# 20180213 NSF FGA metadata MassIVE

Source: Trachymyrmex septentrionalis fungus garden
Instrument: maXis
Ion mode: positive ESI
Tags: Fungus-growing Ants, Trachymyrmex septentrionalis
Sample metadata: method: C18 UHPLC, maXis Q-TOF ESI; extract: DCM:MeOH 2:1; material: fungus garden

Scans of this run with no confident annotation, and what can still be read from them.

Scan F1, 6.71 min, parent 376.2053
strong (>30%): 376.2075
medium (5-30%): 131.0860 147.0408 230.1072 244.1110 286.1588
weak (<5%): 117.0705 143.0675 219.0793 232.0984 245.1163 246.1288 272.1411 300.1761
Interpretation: Small ions: 131.0860 C10H11+, 117.0705 C9H9+. Formula: undetermined. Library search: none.

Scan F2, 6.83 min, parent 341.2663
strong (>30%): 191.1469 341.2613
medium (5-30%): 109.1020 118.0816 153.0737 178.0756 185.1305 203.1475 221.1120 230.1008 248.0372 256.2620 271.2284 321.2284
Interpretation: Small ions: 109.1020 C8H13+. Formula: undetermined. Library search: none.

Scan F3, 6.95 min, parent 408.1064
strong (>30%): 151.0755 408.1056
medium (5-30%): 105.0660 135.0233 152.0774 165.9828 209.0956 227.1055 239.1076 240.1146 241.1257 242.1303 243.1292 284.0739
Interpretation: Formula candidates: C14H22N3O9S+ (100% of fragment height). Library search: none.
